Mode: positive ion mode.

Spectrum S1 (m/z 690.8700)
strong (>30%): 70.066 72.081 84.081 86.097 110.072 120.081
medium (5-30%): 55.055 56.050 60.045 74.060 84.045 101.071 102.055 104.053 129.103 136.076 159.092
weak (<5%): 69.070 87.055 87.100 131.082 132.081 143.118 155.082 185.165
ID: By mass alone: 159.092 C10H11N2+, 136.076 C8H10NO+, 129.103 C6H13N2O+, 120.081 C8H10N+, 110.072 C5H8N3+, 102.055 C4H8NO2+, 101.071 C4H9N2O+, 86.097 C5H12N+, 84.081 C5H10N+, 84.045 C4H6NO+, 74.060 C3H8NO+, 72.081 C4H10N+, 70.066 C4H8N+, 60.045 C2H6NO+, 56.050 C3H6N+, 55.055 C4H7+. Commonly read as 120.081 (phenylalanine immonium), 110.072 (histidine immonium), 86.097 (leucine or isoleucine immonium), though other structures fit. RT = 244 s

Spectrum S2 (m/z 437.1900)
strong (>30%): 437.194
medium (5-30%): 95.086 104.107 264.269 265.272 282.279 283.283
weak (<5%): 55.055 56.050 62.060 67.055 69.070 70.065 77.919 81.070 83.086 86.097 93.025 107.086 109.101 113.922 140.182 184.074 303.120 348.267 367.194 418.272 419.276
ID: By mass alone: 109.101 C8H13+, 107.086 C8H11+, 104.107 C5H14NO+, 95.086 C7H11+, 86.097 C5H12N+, 83.086 C6H11+, 81.070 C6H9+, 70.065 C4H8N+, 69.070 C5H9+, 67.055 C5H7+, 62.060 C2H8NO+, 56.050 C3H6N+, 55.055 C4H7+. Commonly read as 104.107 (choline), though other structures fit. RT = 300 s

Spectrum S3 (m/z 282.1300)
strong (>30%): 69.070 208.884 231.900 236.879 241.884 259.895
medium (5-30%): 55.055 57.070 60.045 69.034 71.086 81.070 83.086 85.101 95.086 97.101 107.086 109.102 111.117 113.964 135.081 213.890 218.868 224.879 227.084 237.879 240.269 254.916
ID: By mass alone: 111.117 C8H15+, 109.102 C8H13+, 107.086 C8H11+, 97.101 C7H13+, 95.086 C7H11+, 85.101 C6H13+, 83.086 C6H11+, 81.070 C6H9+, 71.086 C5H11+, 69.070 C5H9+, 69.034 C4H5O+, 60.045 C2H6NO+, 57.070 C4H9+, 55.055 C4H7+. RT = 291 s

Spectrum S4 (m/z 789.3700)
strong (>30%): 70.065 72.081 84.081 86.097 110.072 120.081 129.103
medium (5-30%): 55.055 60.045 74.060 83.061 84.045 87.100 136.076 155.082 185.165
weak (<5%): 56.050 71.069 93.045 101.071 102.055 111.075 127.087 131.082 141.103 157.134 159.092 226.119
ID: By mass alone: 155.082 C7H11N2O2+, 136.076 C8H10NO+, 129.103 C6H13N2O+, 120.081 C8H10N+, 110.072 C5H8N3+, 86.097 C5H12N+, 84.081 C5H10N+, 84.045 C4H6NO+, 83.061 C4H7N2+, 74.060 C3H8NO+, 72.081 C4H10N+, 70.065 C4H8N+, 60.045 C2H6NO+, 55.055 C4H7+. Commonly read as 120.081 (phenylalanine immonium), 110.072 (histidine immonium), 86.097 (leucine or isoleucine immonium), though other structures fit. RT = 225 s

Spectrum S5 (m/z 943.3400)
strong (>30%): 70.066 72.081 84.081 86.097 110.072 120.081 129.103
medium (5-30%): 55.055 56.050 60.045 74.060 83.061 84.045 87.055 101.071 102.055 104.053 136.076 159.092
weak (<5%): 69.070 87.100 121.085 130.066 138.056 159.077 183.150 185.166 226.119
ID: By mass alone: 159.092 C10H11N2+, 136.076 C8H10NO+, 129.103 C6H13N2O+, 120.081 C8H10N+, 110.072 C5H8N3+, 102.055 C4H8NO2+, 101.071 C4H9N2O+, 87.055 C3H7N2O+, 86.097 C5H12N+, 84.081 C5H10N+, 84.045 C4H6NO+, 83.061 C4H7N2+, 74.060 C3H8NO+, 72.081 C4H10N+, 70.066 C4H8N+, 60.045 C2H6NO+, 56.050 C3H6N+, 55.055 C4H7+. Commonly read as 136.076 (tyrosine immonium), 120.081 (phenylalanine immonium), 110.072 (histidine immonium), though other structures fit. RT = 270 s

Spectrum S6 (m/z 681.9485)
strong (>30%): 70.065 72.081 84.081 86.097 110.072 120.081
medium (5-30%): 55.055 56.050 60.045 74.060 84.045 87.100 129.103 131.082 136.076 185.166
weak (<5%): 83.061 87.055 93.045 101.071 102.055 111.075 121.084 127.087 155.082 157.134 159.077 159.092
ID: By mass alone: 136.076 C8H10NO+, 131.082 C5H11N2O2+, 129.103 C6H13N2O+, 120.081 C8H10N+, 110.072 C5H8N3+, 86.097 C5H12N+, 84.081 C5H10N+, 84.045 C4H6NO+, 74.060 C3H8NO+, 72.081 C4H10N+, 70.065 C4H8N+, 60.045 C2H6NO+, 56.050 C3H6N+, 55.055 C4H7+. Commonly read as 120.081 (phenylalanine immonium), 110.072 (histidine immonium), 86.097 (leucine or isoleucine immonium), though other structures fit. RT = 272 s

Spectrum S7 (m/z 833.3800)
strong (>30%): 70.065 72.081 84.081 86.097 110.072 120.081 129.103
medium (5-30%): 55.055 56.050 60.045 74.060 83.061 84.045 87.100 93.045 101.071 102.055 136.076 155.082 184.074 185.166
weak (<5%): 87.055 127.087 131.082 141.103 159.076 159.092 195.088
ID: By mass alone: 155.082 C7H11N2O2+, 136.076 C8H10NO+, 129.103 C6H13N2O+, 120.081 C8H10N+, 110.072 C5H8N3+, 102.055 C4H8NO2+, 101.071 C4H9N2O+, 93.045 C5H5N2+, 86.097 C5H12N+, 84.081 C5H10N+, 84.045 C4H6NO+, 83.061 C4H7N2+, 74.060 C3H8NO+, 72.081 C4H10N+, 70.065 C4H8N+, 60.045 C2H6NO+, 56.050 C3H6N+, 55.055 C4H7+. Commonly read as 120.081 (phenylalanine immonium), 110.072 (histidine immonium), 84.081 (lysine or pipecolate immonium), though other structures fit. RT = 277 s

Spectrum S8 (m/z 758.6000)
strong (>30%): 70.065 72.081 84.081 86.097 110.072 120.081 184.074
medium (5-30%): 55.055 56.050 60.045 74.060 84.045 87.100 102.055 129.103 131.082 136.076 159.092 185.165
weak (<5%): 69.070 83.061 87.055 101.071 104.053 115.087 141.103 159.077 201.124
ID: By mass alone: 159.092 C10H11N2+, 136.076 C8H10NO+, 131.082 C5H11N2O2+, 129.103 C6H13N2O+, 120.081 C8H10N+, 110.072 C5H8N3+, 102.055 C4H8NO2+, 86.097 C5H12N+, 84.081 C5H10N+, 84.045 C4H6NO+, 74.060 C3H8NO+, 72.081 C4H10N+, 70.065 C4H8N+, 60.045 C2H6NO+, 56.050 C3H6N+, 55.055 C4H7+. Commonly read as 120.081 (phenylalanine immonium), 110.072 (histidine immonium), 84.081 (lysine or pipecolate immonium), though other structures fit. RT = 264 s

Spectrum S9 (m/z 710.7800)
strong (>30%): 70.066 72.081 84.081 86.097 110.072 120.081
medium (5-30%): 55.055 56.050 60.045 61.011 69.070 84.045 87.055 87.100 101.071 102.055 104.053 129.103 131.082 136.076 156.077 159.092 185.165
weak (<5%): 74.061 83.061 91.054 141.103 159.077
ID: By mass alone: 159.092 C10H11N2+, 156.077 C6H10N3O2+, 136.076 C8H10NO+, 131.082 C5H11N2O2+, 129.103 C6H13N2O+, 120.081 C8H10N+, 110.072 C5H8N3+, 102.055 C4H8NO2+, 101.071 C4H9N2O+, 87.055 C3H7N2O+, 86.097 C5H12N+, 84.081 C5H10N+, 84.045 C4H6NO+, 72.081 C4H10N+, 70.066 C4H8N+, 69.070 C5H9+, 60.045 C2H6NO+, 56.050 C3H6N+, 55.055 C4H7+. Commonly read as 136.076 (tyrosine immonium), 120.081 (phenylalanine immonium), 110.072 (histidine immonium), though other structures fit. RT = 283 s

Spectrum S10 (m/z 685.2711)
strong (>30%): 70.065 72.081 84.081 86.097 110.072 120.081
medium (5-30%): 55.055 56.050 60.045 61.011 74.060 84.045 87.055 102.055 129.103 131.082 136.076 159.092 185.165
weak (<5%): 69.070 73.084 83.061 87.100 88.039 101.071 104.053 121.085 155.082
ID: By mass alone: 159.092 C10H11N2+, 136.076 C8H10NO+, 131.082 C5H11N2O2+, 129.103 C6H13N2O+, 120.081 C8H10N+, 110.072 C5H8N3+, 102.055 C4H8NO2+, 87.055 C3H7N2O+, 86.097 C5H12N+, 84.081 C5H10N+, 84.045 C4H6NO+, 74.060 C3H8NO+, 72.081 C4H10N+, 70.065 C4H8N+, 60.045 C2H6NO+, 56.050 C3H6N+, 55.055 C4H7+. Commonly read as 136.076 (tyrosine immonium), 120.081 (phenylalanine immonium), 110.072 (histidine immonium), though other structures fit. RT = 251 s

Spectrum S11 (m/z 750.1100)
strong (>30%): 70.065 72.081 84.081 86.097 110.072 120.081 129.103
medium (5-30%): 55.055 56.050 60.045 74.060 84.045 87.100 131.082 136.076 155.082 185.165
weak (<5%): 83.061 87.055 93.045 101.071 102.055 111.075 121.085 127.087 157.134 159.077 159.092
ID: By mass alone: 155.082 C7H11N2O2+, 136.076 C8H10NO+, 131.082 C5H11N2O2+, 129.103 C6H13N2O+, 120.081 C8H10N+, 110.072 C5H8N3+, 86.097 C5H12N+, 84.081 C5H10N+, 84.045 C4H6NO+, 74.060 C3H8NO+, 72.081 C4H10N+, 70.065 C4H8N+, 60.045 C2H6NO+, 56.050 C3H6N+, 55.055 C4H7+. Commonly read as 120.081 (phenylalanine immonium), 110.072 (histidine immonium), 86.097 (leucine or isoleucine immonium), though other structures fit. RT = 232 s

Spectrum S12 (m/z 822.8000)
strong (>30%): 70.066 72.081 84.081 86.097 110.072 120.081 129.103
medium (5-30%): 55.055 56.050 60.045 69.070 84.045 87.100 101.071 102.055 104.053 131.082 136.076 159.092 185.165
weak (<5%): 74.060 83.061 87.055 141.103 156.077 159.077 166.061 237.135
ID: By mass alone: 159.092 C10H11N2+, 136.076 C8H10NO+, 131.082 C5H11N2O2+, 129.103 C6H13N2O+, 120.081 C8H10N+, 110.072 C5H8N3+, 102.055 C4H8NO2+, 101.071 C4H9N2O+, 86.097 C5H12N+, 84.081 C5H10N+, 84.045 C4H6NO+, 72.081 C4H10N+, 70.066 C4H8N+, 69.070 C5H9+, 60.045 C2H6NO+, 56.050 C3H6N+, 55.055 C4H7+. Commonly read as 136.076 (tyrosine immonium), 120.081 (phenylalanine immonium), 110.072 (histidine immonium), though other structures fit. RT = 249 s

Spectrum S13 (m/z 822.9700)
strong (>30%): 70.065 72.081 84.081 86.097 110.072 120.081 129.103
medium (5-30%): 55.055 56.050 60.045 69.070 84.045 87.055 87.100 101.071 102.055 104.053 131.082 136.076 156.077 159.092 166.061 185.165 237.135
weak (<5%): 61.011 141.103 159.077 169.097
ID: By mass alone: 159.092 C10H11N2+, 156.077 C6H10N3O2+, 136.076 C8H10NO+, 131.082 C5H11N2O2+, 129.103 C6H13N2O+, 120.081 C8H10N+, 110.072 C5H8N3+, 102.055 C4H8NO2+, 101.071 C4H9N2O+, 87.055 C3H7N2O+, 86.097 C5H12N+, 84.081 C5H10N+, 84.045 C4H6NO+, 72.081 C4H10N+, 70.065 C4H8N+, 69.070 C5H9+, 60.045 C2H6NO+, 56.050 C3H6N+, 55.055 C4H7+. Commonly read as 136.076 (tyrosine immonium), 120.081 (phenylalanine immonium), 110.072 (histidine immonium), though other structures fit. RT = 233 s

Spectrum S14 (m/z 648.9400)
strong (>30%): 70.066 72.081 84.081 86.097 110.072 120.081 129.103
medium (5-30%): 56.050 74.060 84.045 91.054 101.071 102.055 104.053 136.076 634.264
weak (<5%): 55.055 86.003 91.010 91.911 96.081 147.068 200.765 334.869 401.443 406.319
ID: By mass alone: 136.076 C8H10NO+, 129.103 C6H13N2O+, 120.081 C8H10N+, 110.072 C5H8N3+, 102.055 C4H8NO2+, 101.071 C4H9N2O+, 91.054 C7H7+, 86.097 C5H12N+, 84.081 C5H10N+, 84.045 C4H6NO+, 74.060 C3H8NO+, 72.081 C4H10N+, 70.066 C4H8N+, 56.050 C3H6N+. Commonly read as 136.076 (tyrosine immonium), 120.081 (phenylalanine immonium), 110.072 (histidine immonium), though other structures fit. RT = 229 s

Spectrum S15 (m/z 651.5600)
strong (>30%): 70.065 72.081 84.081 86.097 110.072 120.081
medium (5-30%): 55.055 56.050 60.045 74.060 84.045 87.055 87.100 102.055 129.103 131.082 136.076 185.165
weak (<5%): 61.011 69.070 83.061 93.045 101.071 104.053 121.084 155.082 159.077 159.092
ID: By mass alone: 136.076 C8H10NO+, 131.082 C5H11N2O2+, 129.103 C6H13N2O+, 120.081 C8H10N+, 110.072 C5H8N3+, 102.055 C4H8NO2+, 87.055 C3H7N2O+, 86.097 C5H12N+, 84.081 C5H10N+, 84.045 C4H6NO+, 74.060 C3H8NO+, 72.081 C4H10N+, 70.065 C4H8N+, 60.045 C2H6NO+, 56.050 C3H6N+, 55.055 C4H7+. Commonly read as 120.081 (phenylalanine immonium), 110.072 (histidine immonium), 86.097 (leucine or isoleucine immonium), though other structures fit. RT = 235 s

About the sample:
Species: Mus musculus
Acquired on: Q Exactive
Study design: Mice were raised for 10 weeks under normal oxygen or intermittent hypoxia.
Material: aorta
Project: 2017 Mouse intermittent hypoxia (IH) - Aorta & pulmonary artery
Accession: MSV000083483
